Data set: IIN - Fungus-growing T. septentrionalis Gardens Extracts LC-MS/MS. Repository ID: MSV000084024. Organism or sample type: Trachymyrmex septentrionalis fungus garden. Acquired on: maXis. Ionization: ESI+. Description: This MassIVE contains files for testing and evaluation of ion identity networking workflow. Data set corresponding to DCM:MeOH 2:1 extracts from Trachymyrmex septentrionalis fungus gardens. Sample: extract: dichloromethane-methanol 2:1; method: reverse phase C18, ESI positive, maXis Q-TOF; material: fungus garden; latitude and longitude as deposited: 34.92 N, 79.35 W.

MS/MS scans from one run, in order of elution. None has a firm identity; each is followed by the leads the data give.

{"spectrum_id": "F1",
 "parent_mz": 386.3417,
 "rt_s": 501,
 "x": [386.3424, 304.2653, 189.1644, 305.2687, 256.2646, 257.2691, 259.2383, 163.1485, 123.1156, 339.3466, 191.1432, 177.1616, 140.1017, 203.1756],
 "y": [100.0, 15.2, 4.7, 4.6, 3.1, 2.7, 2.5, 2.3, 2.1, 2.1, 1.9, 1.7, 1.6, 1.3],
 "annotation": ["C26H44NO+ precursor", "C20H34NO+ (loss of C6H10)", "C14H21+", "", "C16H34NO+", "", "", "C12H19+", "C9H15+", "", "C13H19O+", "", "", ""]}
Interpretation: Best ion formula, uncertain: C26H44NO+. (p = 0.84).
Structure candidates for C26H43NO [M+H]+, most likely first: C=C1CCC2C(CC)(CCC3C(C)(C(=O)NC4CCCCC4)CCCC23C)C1 0.20; C=CC1(C)CCC2C(CCC3C(C)(C(=O)NC4CCCCC4)CCCC23C)C1 0.13; C=C1CC23CCC4C(C)(C(=O)NCCCCCC)CCCC4(C)C2CCC1C3 0.03; CC1CCC2C(CCC3C2CCC2(C)C(C(=O)NC4CCCCC4)CCC32)C1 0.03; none of these 0.61

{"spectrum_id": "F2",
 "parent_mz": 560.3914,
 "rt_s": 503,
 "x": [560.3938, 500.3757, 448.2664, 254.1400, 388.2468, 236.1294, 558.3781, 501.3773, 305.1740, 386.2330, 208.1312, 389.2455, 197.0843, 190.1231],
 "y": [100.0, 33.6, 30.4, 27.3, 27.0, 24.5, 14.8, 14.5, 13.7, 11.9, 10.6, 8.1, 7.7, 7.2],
 "annotation": ["C31H55NNaO6+ precursor", "C31H50NO4+ (loss of H5NaO2)", "C23H39NNaO6+", "C13H20NO4+", "C21H35NNaO4+", "C13H18NO3+", "", "", "", "C21H33NNaO4+", "C10H19NNaO2+", "", "", "C12H16NO+"]}
Interpretation: C31H55NNaO6+; most likely C31H55NO6 as [M+Na]+. No structure assigned. (p = 0.81)

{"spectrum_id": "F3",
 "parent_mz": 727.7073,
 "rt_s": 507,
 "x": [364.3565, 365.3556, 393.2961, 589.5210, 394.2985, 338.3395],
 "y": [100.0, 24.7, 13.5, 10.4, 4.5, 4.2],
 "annotation": ["C24H46NO+", "", "", "", "", "C22H44NO+"]}
Interpretation: Best ion formula, uncertain: C48H91N2O2+. This ion alone may not settle the call. (p = 0.70)

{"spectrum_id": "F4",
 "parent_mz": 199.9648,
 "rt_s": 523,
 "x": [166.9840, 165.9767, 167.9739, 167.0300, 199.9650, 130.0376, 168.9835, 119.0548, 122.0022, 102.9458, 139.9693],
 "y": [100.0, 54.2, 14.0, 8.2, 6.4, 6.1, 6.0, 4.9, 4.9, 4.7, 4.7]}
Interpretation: Best ion formula, uncertain: C7H6NS3+. A better scan would help confirm this. Much of the strong signal is not assigned to this ion.

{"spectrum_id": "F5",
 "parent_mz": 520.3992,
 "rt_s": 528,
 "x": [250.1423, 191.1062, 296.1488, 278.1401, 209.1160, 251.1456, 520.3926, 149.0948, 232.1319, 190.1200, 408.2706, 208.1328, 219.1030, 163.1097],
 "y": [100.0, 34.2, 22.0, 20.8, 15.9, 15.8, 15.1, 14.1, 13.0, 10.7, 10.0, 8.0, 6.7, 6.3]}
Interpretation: Candidate ion formulas, none certain: C31H54NO5+ (score 0.77, explains 83%). Under C31H54NO5+: peaks explained: 408.2706 C23H38NO5+, 296.1488 C15H22NO5+, 278.1401 C15H20NO4+, 250.1423 C14H20NO3+, 232.1319 C14H18NO2+, 219.1030 C13H15O3+, 209.1160 C12H17O3+, 208.1328 C12H18NO2+, 191.1062 C12H15O2+, 149.0948 C10H13O+. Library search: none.

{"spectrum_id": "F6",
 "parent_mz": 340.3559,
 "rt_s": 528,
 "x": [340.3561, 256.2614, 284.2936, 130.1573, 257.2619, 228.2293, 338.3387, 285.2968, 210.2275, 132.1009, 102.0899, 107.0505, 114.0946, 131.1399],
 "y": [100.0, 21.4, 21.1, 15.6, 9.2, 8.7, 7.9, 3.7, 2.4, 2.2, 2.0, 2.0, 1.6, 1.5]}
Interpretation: Best ion formula, uncertain: C22H46NO+.

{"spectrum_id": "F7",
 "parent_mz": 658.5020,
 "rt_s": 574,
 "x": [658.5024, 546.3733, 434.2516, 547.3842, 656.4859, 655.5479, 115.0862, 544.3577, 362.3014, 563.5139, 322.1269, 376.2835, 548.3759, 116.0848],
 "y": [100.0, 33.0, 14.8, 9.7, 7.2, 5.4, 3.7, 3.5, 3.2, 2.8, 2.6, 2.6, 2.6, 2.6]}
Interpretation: Fragments with one fitting formula: 115.0862 C5H11N2O+. No formula scored well. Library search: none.

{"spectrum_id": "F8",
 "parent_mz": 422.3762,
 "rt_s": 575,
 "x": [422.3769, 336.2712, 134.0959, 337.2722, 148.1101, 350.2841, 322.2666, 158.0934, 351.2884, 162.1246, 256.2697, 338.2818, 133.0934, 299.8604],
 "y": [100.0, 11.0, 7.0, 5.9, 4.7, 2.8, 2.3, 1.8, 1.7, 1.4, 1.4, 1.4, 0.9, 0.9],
 "annotation": ["C30H48N+ precursor", "C24H34N+ (loss of C6H14)", "C9H12N+", "", "", "C25H36N+ (loss of C5H12)", "", "", "", "", "", "C24H36N+ (loss of C6H12)", "", ""]}
Interpretation: Best ion formula, uncertain: C30H48N+. Class: Benzene and substituted derivatives. (p = 0.60)

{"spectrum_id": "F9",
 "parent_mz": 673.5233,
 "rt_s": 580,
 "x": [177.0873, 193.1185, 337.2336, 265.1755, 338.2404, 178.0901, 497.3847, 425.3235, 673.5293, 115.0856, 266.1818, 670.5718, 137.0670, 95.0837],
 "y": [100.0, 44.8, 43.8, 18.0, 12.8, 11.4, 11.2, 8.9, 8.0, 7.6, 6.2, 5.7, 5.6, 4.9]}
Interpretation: Fragments with one fitting formula: 115.0856 C5H11N2O+. Candidate ion formulas, none certain: C35H75N2NaO6P+ (score 0.08, explains 91%). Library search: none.

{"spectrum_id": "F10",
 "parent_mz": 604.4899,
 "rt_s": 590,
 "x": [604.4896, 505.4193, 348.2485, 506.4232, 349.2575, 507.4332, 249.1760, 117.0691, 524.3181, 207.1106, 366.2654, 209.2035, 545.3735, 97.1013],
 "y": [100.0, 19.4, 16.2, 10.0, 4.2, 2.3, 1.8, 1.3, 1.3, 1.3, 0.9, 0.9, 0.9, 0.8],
 "annotation": ["C35H67NNaO5+ precursor", "C30H58NaO4+ (loss of C5H9NO)", "C19H35NNaO3+", "C31H56NO4+ (loss of C4H11NaO)", "", "", "", "C9H9+", "", "", "C21H36NO4+", "", "", "C7H13+"]}
Interpretation: Best ion formula, uncertain: C35H67NNaO5+. This ion alone may not settle the call. (p = 0.84)

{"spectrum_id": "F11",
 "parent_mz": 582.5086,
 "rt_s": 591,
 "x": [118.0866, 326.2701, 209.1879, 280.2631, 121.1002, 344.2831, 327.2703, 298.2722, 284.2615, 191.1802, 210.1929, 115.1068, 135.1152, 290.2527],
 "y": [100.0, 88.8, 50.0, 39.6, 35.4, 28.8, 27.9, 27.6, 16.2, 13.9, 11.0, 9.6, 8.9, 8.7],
 "annotation": ["", "C19H36NO3+", "", "C18H34NO+", "C9H13+", "", "", "C18H36NO2+", "", "C14H23+", "", "", "", ""]}
Interpretation: Best ion formula, uncertain: C35H68NO5+. (p = 0.86)

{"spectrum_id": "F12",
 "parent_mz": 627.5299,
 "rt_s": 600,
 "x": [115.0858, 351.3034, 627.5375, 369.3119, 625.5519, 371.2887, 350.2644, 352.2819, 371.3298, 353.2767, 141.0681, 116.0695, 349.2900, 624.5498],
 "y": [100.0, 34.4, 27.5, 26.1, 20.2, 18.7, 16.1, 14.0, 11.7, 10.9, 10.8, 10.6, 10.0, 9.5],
 "annotation": ["C5H11N2O+", "C21H39N2O2+", "C36H71N2O6+ precursor", "C21H41N2O3+", "", "C20H39N2O4+", "", "C21H38NO3+", "C21H43N2O3+", "C20H37N2O3+", "", "C5H10NO2+", "", ""]}
Interpretation: Best ion formula, uncertain: C36H71N2O6+. (p = 0.58)

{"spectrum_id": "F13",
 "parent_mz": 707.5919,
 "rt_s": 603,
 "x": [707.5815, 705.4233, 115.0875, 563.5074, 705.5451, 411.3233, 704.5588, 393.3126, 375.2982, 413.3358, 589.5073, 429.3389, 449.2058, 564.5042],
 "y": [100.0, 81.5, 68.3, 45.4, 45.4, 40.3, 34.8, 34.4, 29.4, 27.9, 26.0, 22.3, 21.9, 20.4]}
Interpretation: Fragments with one fitting formula: 115.0875 C5H11N2O+. No formula scored well. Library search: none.

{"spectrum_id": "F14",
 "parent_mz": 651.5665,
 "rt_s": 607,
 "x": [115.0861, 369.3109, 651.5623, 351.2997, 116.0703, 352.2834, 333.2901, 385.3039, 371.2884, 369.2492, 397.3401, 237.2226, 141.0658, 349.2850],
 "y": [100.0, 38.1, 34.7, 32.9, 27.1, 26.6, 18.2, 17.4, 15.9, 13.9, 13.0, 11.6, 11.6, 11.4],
 "annotation": ["C5H11N2O+", "C21H41N2O3+", "C39H75N2O5+ precursor", "C21H39N2O2+", "C5H10NO2+", "C21H38NO3+", "C21H37N2O+", "C21H41N2O4+", "C20H39N2O4+", "", "C23H45N2O3+", "C16H29O+", "C6H9N2O2+", "C21H37N2O2+"]}
Interpretation: Best ion formula, uncertain: C39H75N2O5+. Class: Carboxylic acids and derivatives. (p = 0.63).
Structure candidates for C39H74N2O5 [M+H]+, most likely first: CCCCCCCCC=CCCCCCCCC(=O)OC(CCCCCCCC)CCCCCCC(=O)NC(CCCN)C(=O)O 0.19; CCCCCCC=CCCCCCCCC(=O)OC(CCCCCCCCC)CCCCCCCC(=O)NC(CCCN)C(=O)O 0.08; CCCCCCCCC=CCCCC(CCCCCCCC(=O)NC(CCCN)C(=O)O)OC(=O)CCCCCCCCCCC 0.03; none of these 0.70

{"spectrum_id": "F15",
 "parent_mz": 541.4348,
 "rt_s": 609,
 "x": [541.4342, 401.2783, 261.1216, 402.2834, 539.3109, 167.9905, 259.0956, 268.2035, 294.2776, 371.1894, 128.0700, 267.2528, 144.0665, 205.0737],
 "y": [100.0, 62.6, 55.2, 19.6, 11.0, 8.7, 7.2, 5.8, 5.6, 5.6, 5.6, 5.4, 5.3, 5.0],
 "annotation": ["C30H63NaO4P+ precursor", "C20H43NaO4P+", "C10H23NaO4P+", "", "", "", "", "", "", "", "", "", "", ""]}
Interpretation: Best ion formula, uncertain: C30H63NaO4P+. This ion alone may not settle the call. (p = 0.73)

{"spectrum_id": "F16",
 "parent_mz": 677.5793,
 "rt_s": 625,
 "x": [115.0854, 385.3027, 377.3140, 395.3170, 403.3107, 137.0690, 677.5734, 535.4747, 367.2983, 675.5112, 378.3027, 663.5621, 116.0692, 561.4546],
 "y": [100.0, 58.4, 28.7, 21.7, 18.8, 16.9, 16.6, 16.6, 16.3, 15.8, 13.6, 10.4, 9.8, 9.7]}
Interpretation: Fragments with one fitting formula: 116.0692 C5H10NO2+, 115.0854 C5H11N2O+. No formula scored well. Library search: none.

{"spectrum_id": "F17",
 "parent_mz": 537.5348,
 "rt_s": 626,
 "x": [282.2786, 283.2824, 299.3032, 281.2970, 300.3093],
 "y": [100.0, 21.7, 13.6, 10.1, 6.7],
 "annotation": ["C18H36NO+", "", "C18H39N2O+", "C18H37N2+", ""]}
Interpretation: Tentatively N-[2-(hexadecanoylamino)ethyl]hexadecanamide, CCCCCCCCCCCCCCCC(=O)NCCNC(=O)CCCCCCCCCCCCCCC or a related isomer (C34H68N2O2, [M+H]+). Class: Fatty Acyls. (p = 0.68).
Structure candidates for C34H68N2O2 [M+H]+, most likely first: N-[2-(hexadecanoylamino)ethyl]hexadecanamide, CCCCCCCCCCCCCCCC(=O)NCCNC(=O)CCCCCCCCCCCCCCC 0.68; none of these 0.32

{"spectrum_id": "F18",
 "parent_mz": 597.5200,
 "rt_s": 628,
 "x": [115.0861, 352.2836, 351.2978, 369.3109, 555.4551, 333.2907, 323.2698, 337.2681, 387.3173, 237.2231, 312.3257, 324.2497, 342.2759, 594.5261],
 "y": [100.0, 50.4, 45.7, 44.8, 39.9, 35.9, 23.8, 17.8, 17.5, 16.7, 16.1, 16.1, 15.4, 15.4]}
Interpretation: Fragments with one fitting formula: 115.0861 C5H11N2O+. Candidate ion formulas, none certain: C35H69N2O5+ (score 0.21, explains 60%). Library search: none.

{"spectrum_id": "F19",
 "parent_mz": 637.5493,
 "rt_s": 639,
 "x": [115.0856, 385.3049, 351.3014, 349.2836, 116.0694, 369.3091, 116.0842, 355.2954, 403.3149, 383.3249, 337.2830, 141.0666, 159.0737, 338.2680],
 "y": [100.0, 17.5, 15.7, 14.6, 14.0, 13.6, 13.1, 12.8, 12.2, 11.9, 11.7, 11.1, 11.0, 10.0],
 "annotation": ["C5H11N2O+", "C21H41N2O4+", "C21H39N2O2+", "C21H37N2O2+", "C5H10NO2+", "C21H41N2O3+", "", "C20H39N2O3+", "C21H43N2O5+", "C22H43N2O3+", "C20H37N2O2+", "C6H9N2O2+", "", "C20H36NO3+"]}
Interpretation: Best ion formula, uncertain: C38H73N2O5+. Class: Carboxylic acids and derivatives. (p = 0.63).
Structure candidates for C38H72N2O5 [M+H]+, most likely first: CCCCCCCC=CCCCCCCCC(=O)OC(CCCCCCCC)CCCCCCC(=O)NC(CCCN)C(=O)O 0.19; CCCCCCCCC=CCCCCCCCC(=O)OC(CCCCCCC)CCCCCCC(=O)NC(CCCN)C(=O)O 0.13; CCCCCCC=CCCCCCCCC(=O)OC(CCCCCCCC)CCCCCCCC(=O)NC(CCCN)C(=O)O 0.13; CCCCCCCCC=CCCCC(CCCCCCCC(=O)NC(CCCN)C(=O)O)OC(=O)CCCCCCCCCC 0.04; none of these 0.51

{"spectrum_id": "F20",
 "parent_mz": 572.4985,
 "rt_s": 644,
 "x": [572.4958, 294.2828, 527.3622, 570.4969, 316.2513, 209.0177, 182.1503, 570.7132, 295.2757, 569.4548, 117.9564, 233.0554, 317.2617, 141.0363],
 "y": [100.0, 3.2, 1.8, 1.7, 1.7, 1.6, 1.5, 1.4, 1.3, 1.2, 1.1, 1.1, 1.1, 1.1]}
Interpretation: The ion is C35H67NNaO3+. This ion alone may not settle the call.

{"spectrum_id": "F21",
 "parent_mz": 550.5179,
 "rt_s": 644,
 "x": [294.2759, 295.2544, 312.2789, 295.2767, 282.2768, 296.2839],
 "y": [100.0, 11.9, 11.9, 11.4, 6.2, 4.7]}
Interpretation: The ion is C35H68NO3+. Much of the strong signal is not assigned to this ion.

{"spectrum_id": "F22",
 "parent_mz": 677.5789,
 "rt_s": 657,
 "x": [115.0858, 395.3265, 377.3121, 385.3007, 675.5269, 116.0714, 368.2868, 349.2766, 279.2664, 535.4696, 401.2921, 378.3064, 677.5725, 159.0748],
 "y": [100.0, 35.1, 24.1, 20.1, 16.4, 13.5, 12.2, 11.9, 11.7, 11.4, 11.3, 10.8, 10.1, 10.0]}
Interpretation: Fragments with one fitting formula: 116.0714 C5H10NO2+, 115.0858 C5H11N2O+. No formula scored well. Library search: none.

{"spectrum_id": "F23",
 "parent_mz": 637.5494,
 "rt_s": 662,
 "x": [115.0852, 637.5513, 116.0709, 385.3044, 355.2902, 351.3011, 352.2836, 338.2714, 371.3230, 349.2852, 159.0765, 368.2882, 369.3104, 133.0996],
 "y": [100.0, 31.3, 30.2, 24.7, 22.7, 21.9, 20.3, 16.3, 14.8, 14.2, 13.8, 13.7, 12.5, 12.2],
 "annotation": ["C5H11N2O+", "C38H73N2O5+ precursor", "C5H10NO2+", "C21H41N2O4+", "", "C21H39N2O2+", "C21H38NO3+", "", "", "C21H37N2O2+", "C6H11N2O3+", "", "C21H41N2O3+", ""]}
Interpretation: Best ion formula, uncertain: C38H73N2O5+. (p = 0.67).
Structure candidates for C38H72N2O5 [M+H]+, most likely first: CCCCCCCCC=CCCCCCCCC(=O)OC(CCCCCCC)CCCCCCC(=O)NC(CCCN)C(=O)O 0.14; CCCCCCCC=CCCCCCCCC(=O)OC(CCCCCCCC)CCCCCCC(=O)NC(CCCN)C(=O)O 0.14; CCCCCCC=CCCCCCCCC(=O)OC(CCCCCCCC)CCCCCCCC(=O)NC(CCCN)C(=O)O 0.10; CCCCCC=CCCCCCCCC(=O)OC(CCCCCCCCC)CCCCCCCC(=O)NC(CCCN)C(=O)O 0.04; CCCCCCCCC=CCCCC(CCCCCCCC(=O)NC(CCCN)C(=O)O)OC(=O)CCCCCCCCCC 0.03; none of these 0.55

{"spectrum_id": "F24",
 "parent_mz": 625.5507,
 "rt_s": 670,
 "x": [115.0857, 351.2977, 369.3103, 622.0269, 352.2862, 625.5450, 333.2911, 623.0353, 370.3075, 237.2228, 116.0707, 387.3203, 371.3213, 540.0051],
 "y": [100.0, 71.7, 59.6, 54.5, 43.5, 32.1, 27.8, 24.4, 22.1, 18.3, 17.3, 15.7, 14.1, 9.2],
 "annotation": ["C5H11N2O+", "C21H39N2O2+", "C21H41N2O3+", "", "C21H38NO3+", "C37H73N2O5+ precursor", "C21H37N2O+", "", "", "C16H29O+", "C5H10NO2+", "C21H43N2O4+", "", ""]}
Interpretation: Tentatively CCCCCCCCCCCCCCCC(=O)OC(CCCCCCCCCCCCC)CC(=O)NC(CCCN)C(=O)O or a related isomer (C37H72N2O5, [M+H]+). Class: Carboxylic acids and derivatives. (p = 0.52).
Structure candidates for C37H72N2O5 [M+H]+, most likely first: CCCCCCCCCCCCCCCC(=O)OC(CCCCCCCCCCCCC)CC(=O)NC(CCCN)C(=O)O 0.21; CCCCCCCCCCCCCCCC(=O)OC(CCCCCCCC)CCCCCCC(=O)NC(CCCN)C(=O)O 0.11; none of these 0.68

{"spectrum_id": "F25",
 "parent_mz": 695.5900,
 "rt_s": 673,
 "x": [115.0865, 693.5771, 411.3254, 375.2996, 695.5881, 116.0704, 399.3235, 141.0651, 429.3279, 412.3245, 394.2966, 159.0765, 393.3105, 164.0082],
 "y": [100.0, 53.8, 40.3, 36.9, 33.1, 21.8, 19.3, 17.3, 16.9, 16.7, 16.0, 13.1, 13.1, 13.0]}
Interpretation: Fragments with one fitting formula: 116.0704 C5H10NO2+, 115.0865 C5H11N2O+. No formula scored well. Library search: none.

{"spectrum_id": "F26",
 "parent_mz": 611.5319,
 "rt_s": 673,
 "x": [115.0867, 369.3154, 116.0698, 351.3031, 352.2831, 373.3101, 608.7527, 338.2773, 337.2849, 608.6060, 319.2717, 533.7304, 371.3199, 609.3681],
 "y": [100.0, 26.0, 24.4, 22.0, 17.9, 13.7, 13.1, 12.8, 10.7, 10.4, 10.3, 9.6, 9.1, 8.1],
 "annotation": ["C5H11N2O+", "", "C5H10NO2+", "C21H39N2O2+", "C21H38NO3+", "", "", "", "C20H37N2O2+", "", "", "", "", ""]}
Interpretation: Tentatively NAOrn 15:0/16:0, CCCCCCCCCCCCCCC(=O)OC(CCCCCCCC)CCCCCCC(=O)NC(CCCN)C(=O)O or a related isomer (C36H70N2O5, [M+H]+). (p = 0.58).
Structure candidates for C36H70N2O5 [M+H]+, most likely first: CCCCCCCCCCCCCCCC(=O)OC(CCCCCCC)CCCCCCC(=O)NC(CCCN)C(=O)O 0.14; NAOrn 15:0/16:0, CCCCCCCCCCCCCCC(=O)OC(CCCCCCCC)CCCCCCC(=O)NC(CCCN)C(=O)O 0.05; 5-amino-2-(9-tridecanoyloxyoctadecanoylamino)pentanoic acid, CCCCCCCCCCCCC(=O)OC(CCCCCCCCC)CCCCCCCC(=O)NC(CCCN)C(=O)O 0.04; 5-amino-2-(9-decanoyloxyhenicosanoylamino)pentanoic acid, CCCCCCCCCCCCC(CCCCCCCC(=O)NC(CCCN)C(=O)O)OC(=O)CCCCCCCCC 0.03; none of these 0.74

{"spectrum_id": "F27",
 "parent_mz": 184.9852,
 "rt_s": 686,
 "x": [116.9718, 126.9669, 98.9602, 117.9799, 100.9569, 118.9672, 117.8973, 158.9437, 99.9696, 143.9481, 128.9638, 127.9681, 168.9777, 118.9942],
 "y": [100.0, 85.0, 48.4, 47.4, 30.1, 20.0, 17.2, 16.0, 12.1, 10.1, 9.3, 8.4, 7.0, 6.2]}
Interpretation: Reads as inorganic or metal-containing ion. (p = 0.80)

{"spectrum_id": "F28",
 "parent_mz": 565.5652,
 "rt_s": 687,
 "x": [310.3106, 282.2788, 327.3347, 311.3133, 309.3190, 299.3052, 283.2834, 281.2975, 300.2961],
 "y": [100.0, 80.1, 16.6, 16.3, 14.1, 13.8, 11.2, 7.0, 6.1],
 "annotation": ["C20H40NO+", "C18H36NO+", "C20H43N2O+", "", "", "C18H39N2O+", "", "", ""]}
Interpretation: Likely N-[2-(hexadecanoylamino)ethyl]octadecanamide, CCCCCCCCCCCCCCCCCC(=O)NCCNC(=O)CCCCCCCCCCCCCCC or a close isomer (C36H72N2O2, [M+H]+). (p = 0.72).
Structure candidates for C36H72N2O2 [M+H]+, most likely first: N-[2-(hexadecanoylamino)ethyl]octadecanamide, CCCCCCCCCCCCCCCCCC(=O)NCCNC(=O)CCCCCCCCCCCCCCC 0.72; none of these 0.28

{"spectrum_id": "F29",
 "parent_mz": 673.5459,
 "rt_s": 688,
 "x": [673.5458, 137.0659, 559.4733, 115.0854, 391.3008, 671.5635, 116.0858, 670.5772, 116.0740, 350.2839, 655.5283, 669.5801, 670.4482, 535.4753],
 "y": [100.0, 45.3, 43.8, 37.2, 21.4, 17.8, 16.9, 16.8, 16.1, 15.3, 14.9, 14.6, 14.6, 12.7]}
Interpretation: Fragments with one fitting formula: 115.0854 C5H11N2O+. No formula scored well. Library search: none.
